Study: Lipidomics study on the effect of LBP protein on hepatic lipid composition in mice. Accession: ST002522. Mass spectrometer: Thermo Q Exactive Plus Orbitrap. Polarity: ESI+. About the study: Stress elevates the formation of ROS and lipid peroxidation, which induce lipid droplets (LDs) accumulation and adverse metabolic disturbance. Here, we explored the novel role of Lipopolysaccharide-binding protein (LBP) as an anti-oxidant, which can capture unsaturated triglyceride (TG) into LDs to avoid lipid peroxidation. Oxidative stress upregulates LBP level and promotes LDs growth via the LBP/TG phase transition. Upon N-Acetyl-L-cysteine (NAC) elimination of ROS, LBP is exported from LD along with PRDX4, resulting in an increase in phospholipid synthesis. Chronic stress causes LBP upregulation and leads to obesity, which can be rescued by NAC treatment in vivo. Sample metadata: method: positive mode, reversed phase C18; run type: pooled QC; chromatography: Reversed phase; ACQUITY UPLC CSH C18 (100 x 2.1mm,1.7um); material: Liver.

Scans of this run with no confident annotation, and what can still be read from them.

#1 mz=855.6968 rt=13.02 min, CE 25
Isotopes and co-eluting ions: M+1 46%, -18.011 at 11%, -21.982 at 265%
(86.0974 1472) [C5H12N+]
(104.1079 340)
(146.9824 1155) [C2H5NaO4P+]
(542.3317 338)
(640.6019 534)
(641.6079 465)
(650.6481 294)
(672.6293 10000) [C42H83NNaO3+ (loss of C5H14NO4P)]
(764.5968 472)
(765.5970 446)
(796.6221 6494) [C44H88NNaO7P+ (loss of C3H9N)]
(823.6682 224)
(824.6669 253)
(855.6969 5439) [C47H97N2NaO7P+ precursor]
Result: Likely the lipid SM 42:0;O3 (C47H97N2O7P, [M+Na]+). This ion alone may not settle the call.

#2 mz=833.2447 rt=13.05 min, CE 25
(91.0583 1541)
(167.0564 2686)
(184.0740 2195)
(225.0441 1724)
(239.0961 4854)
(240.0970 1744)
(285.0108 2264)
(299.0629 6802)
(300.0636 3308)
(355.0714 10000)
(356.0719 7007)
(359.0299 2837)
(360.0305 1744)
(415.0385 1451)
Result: Reads as siloxane background ion. The spectrum may be mixed.

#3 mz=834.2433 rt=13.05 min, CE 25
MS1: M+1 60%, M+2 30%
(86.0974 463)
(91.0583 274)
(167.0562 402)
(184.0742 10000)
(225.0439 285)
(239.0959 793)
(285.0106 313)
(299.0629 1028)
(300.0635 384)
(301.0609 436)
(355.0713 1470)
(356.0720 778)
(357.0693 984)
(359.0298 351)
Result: Reads as siloxane background ion. This scan alone may not settle the call.

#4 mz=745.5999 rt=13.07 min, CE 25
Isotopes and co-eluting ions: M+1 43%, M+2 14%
(95.0866 74) [C7H11+]
(102.1290 157)
(109.1023 72) [C8H13+]
(184.0738 78)
(195.0998 593) [C9H16NaO3+]
(467.3763 181)
(489.3575 1090) [C28H50NaO5+]
(551.5079 281)
(573.4865 290)
(604.5428 123)
(677.5542 85)
(745.5983 10000) [C44H82NaO7+ precursor]
Result: C44H82NaO7+; most likely C44H82O7 as [M+Na]+. No structure assigned. Likely class: Glycerolipids.
Structure candidates for C44H82O7 [M+Na]+, most likely first: 0.05 CCCCCCCCCCCCCCCC(=O)OCC(COC(=O)CCCCCCCCCCCCCCC)OC(=O)CC(C)C(C)C(C)C=O; 0.95 none of these

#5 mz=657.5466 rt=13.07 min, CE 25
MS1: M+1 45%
(229.9962 63)
(312.2438 68) [C20H33NaO+•]
(339.2911 112)
(353.3030 72)
(361.2736 93) [C21H38NaO3+]
(375.2884 89) [C22H40NaO3+]
(430.3756 50)
(657.5449 10000) [C40H74NaO5+ precursor]
Result: Tentative composition C40H74NaO5+.

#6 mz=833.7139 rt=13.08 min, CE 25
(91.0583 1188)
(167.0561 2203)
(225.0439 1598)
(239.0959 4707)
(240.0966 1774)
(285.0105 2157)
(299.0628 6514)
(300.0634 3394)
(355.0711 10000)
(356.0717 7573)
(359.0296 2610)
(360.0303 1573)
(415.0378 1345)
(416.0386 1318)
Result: Reads as siloxane background ion. The spectrum may be mixed.

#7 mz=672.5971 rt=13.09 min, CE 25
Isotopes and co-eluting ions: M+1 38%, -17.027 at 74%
(85.1020 4592) [C6H13+]
(93.0707 3909) [C7H9+]
(129.0709 3472) [C10H9+]
(131.0863 4460) [C10H11+]
(133.1019 3369) [C10H13+]
(161.1333 3330) [C12H17+]
(171.1180 3762) [C13H15+]
(227.1807 5581) [C17H23+]
(264.2700 4360) [C18H34N+]
(269.2274 4099) [C20H29+]
(293.2273 8833)
(311.2355 10000)
(385.2743 9175)
(637.5514 4336)
Result: The ion is C43H78NO4+. Likely class: Glycerolipids.

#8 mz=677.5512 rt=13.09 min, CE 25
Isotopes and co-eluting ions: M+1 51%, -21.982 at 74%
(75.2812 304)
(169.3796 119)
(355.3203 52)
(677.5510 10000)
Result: The ion is C43H74NaO4+. This ion alone may not settle the call.

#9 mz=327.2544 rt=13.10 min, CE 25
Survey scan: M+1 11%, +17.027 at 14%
(81.0710 2142) [C6H9+]
(83.0864 1428) [C6H11+]
(95.0865 2771) [C7H11+]
(97.1022 1919) [C7H13+]
(98.9850 2649)
(109.1021 2625) [C8H13+]
(123.1176 1608) [C9H15+]
(129.0555 1195) [C6H9O3+ (loss of C13H26O)]
(207.2120 1138) [C15H27+ (loss of C4H8O4)]
(217.1968 1598) [C16H25+ (loss of C3H10O4)]
(235.2065 1160) [C16H27O+ (loss of C3H8O3)]
(268.9793 1442)
(271.2284 2240) [C16H31O3+ (loss of C3H4O)]
(327.2544 10000) [C19H35O4+ precursor]
Result: The ion is C19H35O4+. This scan alone may not settle the call.

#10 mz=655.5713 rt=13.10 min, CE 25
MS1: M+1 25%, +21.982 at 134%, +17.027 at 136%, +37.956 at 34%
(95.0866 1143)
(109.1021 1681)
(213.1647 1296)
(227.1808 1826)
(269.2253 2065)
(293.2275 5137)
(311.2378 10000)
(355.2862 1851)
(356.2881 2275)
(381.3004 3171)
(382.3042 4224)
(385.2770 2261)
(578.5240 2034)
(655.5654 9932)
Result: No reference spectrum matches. No formula scored well. By mass alone: 109.1021 C8H13+, 95.0866 C7H11+.

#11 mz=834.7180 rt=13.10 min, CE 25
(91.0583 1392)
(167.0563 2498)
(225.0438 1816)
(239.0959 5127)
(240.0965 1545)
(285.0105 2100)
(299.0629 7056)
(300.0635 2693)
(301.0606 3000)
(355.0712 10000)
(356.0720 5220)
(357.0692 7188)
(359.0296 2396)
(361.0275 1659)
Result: Reads as siloxane background ion. The spectrum may be mixed.

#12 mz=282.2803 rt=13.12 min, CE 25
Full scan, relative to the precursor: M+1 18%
(81.0706 759) [C6H9+]
(83.0866 1362) [C6H11+ (loss of C12H25NO)]
(95.0864 1014) [C7H11+ (loss of C11H25NO)]
(97.1022 1586) [C7H13+ (loss of C11H23NO)]
(109.1019 663) [C8H13+ (loss of C10H23NO)]
(111.1174 610) [C8H15+ (loss of C10H21NO)]
(114.0922 737) [C6H12NO+ (loss of C12H24)]
(121.1016 558) [C9H13+ (loss of C9H23NO)]
(123.1174 528) [C9H15+ (loss of C9H21NO)]
(135.1174 1082) [C10H15+ (loss of C8H21NO)]
(149.1329 712) [C11H17+ (loss of C7H19NO)]
(247.2435 1945) [C18H31+ (loss of H2O + NH3)]
(265.2528 2002)
(282.2799 10000) [C18H36NO+ precursor]
Result: The ion is C18H36NO+.

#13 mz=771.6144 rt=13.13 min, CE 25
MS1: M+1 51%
(109.1023 59) [C8H13+]
(192.8938 116)
(192.9164 55)
(195.1000 500) [C9H16NaO3+]
(467.3759 81)
(489.3573 537) [C28H50NaO5+]
(493.3910 77)
(515.3729 638) [C30H52NaO5+]
(577.5206 273) [C35H70NaO4+ (loss of C11H14O3)]
(599.5034 360) [C37H68NaO4+ (loss of C9H16O3)]
(771.6137 10000) [C46H84NaO7+ precursor]
Result: Tentative composition C46H84NaO7+.

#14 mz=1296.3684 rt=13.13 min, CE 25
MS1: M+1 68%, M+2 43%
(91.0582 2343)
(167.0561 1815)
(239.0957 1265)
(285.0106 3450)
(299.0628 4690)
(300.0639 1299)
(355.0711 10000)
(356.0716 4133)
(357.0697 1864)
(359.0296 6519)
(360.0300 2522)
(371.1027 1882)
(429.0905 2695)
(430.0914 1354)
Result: Reads as siloxane background ion.

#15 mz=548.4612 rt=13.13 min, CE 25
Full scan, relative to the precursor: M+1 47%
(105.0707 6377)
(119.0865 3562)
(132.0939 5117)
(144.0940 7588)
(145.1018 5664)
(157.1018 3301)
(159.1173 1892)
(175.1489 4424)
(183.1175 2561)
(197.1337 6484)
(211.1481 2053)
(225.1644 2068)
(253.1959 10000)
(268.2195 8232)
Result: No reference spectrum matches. No formula scored well. By mass alone: 157.1018 C12H13+, 145.1018 C11H13+, 119.0865 C9H11+, 105.0707 C8H9+.

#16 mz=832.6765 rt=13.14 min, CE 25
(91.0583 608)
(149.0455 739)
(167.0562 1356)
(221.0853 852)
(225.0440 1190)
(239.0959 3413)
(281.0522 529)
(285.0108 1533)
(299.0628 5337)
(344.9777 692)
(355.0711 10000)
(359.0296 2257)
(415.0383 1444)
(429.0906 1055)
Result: Reads as siloxane background ion. The spectrum may be mixed.

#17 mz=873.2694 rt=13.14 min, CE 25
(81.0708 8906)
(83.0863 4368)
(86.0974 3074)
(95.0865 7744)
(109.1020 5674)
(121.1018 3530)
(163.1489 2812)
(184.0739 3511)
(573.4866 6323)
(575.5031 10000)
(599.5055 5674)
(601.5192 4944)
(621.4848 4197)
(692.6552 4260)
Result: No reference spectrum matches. No formula scored well. By mass alone: 163.1489 C12H19+, 121.1018 C9H13+, 109.1020 C8H13+, 95.0865 C7H11+, 86.0974 C5H12N+, 83.0863 C6H11+, 81.0708 C6H9+.

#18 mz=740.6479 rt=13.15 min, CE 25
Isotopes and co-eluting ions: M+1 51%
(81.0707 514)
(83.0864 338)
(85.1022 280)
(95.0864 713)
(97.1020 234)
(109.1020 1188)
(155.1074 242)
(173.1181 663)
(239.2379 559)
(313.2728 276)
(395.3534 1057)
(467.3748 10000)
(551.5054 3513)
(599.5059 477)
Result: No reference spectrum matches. No formula scored well. By mass alone: 109.1020 C8H13+, 95.0864 C7H11+, 81.0707 C6H9+.

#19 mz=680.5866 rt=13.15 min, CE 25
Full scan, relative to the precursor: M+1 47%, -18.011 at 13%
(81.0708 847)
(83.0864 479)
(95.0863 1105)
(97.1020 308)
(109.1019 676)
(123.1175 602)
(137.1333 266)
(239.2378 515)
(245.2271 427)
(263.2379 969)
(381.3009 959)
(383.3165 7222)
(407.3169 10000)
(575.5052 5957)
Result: The ion is C41H78NO6+.

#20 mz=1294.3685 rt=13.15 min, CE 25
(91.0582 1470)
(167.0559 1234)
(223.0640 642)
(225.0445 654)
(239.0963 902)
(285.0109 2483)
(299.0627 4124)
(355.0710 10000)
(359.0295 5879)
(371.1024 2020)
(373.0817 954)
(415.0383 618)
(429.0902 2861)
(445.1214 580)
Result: Reads as siloxane background ion.

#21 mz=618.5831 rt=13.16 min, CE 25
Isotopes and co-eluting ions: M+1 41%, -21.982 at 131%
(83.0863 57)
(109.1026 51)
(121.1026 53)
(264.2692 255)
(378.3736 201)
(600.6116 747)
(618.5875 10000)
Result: The ion is C38H77NNaO3+. This ion alone may not settle the call.

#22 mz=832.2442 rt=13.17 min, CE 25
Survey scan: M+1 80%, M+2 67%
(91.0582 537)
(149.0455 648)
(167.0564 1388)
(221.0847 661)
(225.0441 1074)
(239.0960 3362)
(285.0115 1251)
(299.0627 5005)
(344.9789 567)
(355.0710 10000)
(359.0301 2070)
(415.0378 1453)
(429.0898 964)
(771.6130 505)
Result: Reads as siloxane background ion.

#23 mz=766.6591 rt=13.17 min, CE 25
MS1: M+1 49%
(81.0709 556) [C6H9+]
(83.0864 518) [C6H11+]
(95.0865 795) [C7H11+]
(97.1021 414) [C7H13+]
(109.1020 2139) [C8H13+]
(121.1020 254)
(135.1175 276)
(155.1073 656) [C9H15O2+]
(173.1180 1101) [C9H17O3+]
(239.2378 434) [C16H31O+]
(265.2535 701)
(467.3751 7666) [C28H51O5+]
(493.3907 10000) [C30H53O5+]
(577.5214 6206) [C37H69O4+ (loss of C9H19NO3)]
Result: Tentative composition C46H88NO7+.

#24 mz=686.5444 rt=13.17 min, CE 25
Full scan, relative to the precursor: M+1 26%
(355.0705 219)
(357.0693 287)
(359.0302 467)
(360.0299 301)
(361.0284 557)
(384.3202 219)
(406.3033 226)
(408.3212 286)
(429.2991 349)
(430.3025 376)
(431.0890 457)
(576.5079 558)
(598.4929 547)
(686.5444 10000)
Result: The ion is C41H74NaO6+. What was isolated is the M+1 isotope of that ion.

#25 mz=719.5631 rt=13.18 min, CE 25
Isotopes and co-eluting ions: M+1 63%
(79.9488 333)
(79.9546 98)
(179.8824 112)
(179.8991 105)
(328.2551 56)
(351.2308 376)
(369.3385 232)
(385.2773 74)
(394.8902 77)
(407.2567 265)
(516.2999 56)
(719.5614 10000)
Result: The ion is C45H76NaO5+. This ion alone may not settle the call.

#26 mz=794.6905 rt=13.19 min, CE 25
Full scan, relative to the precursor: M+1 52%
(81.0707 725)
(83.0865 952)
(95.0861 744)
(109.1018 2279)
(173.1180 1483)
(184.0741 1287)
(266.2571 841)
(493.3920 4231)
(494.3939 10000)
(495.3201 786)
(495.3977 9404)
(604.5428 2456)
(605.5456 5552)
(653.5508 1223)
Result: Tentative composition C48H92NO7+.

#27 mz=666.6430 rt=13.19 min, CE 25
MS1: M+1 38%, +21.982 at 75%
(83.0864 230)
(95.0866 237)
(252.2690 253)
(264.2695 2554)
(265.2532 812)
(282.2802 3289) [C18H36NO+]
(300.2907 3147)
(318.3014 1249) [C18H40NO3+]
(349.3490 336)
(408.3846 294)
(630.6222 1538) [C42H80NO2+ (loss of 2 H2O)]
(648.6317 10000) [C42H82NO3+ (loss of H2O)]
(666.6432 1591) [C42H84NO4+ precursor]
Result: A weak lead: Cer 42:1;O3, C42H83NO4, [M+H]+.

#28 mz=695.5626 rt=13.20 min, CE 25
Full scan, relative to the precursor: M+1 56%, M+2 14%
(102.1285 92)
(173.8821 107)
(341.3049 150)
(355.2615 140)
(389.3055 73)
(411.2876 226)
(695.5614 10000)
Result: Tentative composition C43H76NaO5+. This ion alone may not settle the call.

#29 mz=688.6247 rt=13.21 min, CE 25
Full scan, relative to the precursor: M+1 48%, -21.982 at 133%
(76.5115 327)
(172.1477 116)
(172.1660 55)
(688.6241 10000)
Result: The ion is C42H83NNaO4+. This ion alone may not settle the call.
